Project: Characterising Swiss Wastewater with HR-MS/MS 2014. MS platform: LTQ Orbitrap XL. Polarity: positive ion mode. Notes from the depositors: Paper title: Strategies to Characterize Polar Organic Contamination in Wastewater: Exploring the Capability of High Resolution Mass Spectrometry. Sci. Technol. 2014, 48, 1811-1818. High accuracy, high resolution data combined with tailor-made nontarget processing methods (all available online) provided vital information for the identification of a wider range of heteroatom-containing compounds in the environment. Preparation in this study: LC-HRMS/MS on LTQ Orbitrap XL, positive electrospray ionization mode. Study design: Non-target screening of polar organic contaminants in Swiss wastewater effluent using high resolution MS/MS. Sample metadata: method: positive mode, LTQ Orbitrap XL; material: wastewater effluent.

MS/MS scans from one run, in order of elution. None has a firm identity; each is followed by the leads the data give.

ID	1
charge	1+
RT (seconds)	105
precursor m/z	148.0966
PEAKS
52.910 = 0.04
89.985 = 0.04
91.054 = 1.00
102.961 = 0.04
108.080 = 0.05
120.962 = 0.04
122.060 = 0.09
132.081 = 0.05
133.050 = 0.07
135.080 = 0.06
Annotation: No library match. No formula scored well.

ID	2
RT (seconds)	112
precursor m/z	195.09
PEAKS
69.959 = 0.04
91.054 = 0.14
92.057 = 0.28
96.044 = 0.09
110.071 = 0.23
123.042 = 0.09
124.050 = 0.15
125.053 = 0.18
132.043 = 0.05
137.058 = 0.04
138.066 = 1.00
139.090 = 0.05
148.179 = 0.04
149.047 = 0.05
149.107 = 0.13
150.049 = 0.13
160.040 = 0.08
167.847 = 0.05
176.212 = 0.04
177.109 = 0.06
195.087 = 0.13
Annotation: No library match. No formula scored well.

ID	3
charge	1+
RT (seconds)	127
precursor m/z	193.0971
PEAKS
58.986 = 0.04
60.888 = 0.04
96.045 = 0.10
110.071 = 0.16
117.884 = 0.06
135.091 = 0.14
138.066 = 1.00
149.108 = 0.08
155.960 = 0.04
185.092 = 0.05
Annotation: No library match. No formula scored well.

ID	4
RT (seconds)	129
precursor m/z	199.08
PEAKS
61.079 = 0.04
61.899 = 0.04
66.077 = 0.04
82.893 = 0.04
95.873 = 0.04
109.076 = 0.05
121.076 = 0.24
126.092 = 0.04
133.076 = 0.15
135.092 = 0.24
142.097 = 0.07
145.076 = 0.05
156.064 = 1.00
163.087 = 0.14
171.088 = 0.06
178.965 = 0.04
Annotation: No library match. No formula scored well.

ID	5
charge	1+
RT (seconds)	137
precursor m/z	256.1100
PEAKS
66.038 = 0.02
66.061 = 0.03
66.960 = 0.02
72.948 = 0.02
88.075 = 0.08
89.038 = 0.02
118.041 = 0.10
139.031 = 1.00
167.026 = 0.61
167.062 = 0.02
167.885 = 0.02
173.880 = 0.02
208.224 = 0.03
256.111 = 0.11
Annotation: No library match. No formula scored well.

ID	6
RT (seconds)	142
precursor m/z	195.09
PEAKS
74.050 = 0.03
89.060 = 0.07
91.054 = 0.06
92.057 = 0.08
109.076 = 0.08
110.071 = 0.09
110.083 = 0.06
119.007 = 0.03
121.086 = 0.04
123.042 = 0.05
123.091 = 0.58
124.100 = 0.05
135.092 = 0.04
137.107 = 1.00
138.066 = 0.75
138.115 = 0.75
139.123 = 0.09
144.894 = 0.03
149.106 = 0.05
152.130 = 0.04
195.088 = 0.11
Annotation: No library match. No formula scored well.

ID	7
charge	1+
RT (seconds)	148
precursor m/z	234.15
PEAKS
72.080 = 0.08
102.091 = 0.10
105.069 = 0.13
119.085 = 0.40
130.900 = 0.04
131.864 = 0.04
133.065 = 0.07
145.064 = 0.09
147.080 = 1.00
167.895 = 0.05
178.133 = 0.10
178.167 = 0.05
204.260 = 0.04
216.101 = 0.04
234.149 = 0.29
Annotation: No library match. No formula scored well.

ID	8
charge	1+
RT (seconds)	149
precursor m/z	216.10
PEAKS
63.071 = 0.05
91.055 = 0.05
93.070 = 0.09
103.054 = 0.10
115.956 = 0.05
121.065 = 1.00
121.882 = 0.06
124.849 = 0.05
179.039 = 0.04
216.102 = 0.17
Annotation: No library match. No formula scored well.

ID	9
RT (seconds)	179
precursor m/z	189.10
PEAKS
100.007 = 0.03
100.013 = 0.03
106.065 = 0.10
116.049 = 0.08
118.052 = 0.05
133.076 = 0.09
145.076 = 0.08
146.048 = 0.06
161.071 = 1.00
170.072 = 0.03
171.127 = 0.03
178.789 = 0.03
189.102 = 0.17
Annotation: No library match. No formula scored well.

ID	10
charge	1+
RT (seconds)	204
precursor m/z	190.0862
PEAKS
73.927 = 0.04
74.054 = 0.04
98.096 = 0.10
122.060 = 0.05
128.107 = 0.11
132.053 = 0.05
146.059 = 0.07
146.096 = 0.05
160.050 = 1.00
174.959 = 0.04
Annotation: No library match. No formula scored well.

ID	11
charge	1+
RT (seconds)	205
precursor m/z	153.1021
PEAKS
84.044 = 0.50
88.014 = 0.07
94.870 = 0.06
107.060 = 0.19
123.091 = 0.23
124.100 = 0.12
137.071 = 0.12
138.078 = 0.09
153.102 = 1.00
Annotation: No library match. No formula scored well.

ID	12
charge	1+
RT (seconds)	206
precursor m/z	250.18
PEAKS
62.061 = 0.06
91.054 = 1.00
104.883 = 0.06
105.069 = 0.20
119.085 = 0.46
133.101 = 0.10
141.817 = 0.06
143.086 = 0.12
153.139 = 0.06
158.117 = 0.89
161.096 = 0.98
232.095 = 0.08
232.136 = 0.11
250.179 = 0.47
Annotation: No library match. No formula scored well.

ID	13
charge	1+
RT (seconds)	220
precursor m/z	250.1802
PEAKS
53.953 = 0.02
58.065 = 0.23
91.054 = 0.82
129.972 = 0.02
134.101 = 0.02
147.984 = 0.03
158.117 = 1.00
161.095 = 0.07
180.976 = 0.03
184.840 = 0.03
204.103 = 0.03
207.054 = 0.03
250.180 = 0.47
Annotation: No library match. No formula scored well.

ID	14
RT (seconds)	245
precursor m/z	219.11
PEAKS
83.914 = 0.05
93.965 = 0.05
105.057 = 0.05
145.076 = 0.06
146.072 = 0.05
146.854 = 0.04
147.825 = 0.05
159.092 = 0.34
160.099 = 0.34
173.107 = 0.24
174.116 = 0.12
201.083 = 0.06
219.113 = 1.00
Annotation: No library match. No formula scored well.

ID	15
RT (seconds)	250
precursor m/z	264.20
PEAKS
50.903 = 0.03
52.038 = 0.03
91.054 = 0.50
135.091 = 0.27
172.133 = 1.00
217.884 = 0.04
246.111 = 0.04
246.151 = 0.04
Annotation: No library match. No formula scored well.

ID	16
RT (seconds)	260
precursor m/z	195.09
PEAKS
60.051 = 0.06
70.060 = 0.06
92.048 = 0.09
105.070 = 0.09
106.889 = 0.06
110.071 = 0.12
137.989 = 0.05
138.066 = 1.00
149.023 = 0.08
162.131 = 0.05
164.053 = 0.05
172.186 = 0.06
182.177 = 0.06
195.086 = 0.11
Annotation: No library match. No formula scored well.

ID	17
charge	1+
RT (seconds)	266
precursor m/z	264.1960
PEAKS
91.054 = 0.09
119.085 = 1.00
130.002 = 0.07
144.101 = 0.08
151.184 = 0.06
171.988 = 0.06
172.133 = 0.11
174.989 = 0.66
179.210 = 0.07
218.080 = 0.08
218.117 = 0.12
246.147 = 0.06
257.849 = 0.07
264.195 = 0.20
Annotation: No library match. No formula scored well.

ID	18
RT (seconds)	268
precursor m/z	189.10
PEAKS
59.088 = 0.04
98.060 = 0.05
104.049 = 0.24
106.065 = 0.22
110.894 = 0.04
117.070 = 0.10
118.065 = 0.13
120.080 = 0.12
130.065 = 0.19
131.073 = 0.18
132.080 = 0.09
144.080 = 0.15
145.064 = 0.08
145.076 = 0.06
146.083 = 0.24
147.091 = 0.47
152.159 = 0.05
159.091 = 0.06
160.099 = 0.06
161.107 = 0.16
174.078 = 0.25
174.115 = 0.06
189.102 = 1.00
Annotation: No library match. No formula scored well.

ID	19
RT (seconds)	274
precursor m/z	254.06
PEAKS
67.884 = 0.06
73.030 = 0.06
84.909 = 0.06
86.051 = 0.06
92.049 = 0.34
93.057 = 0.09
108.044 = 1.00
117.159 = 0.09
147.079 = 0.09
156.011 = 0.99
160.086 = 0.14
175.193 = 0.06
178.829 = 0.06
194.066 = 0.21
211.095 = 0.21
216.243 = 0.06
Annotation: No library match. No formula scored well.
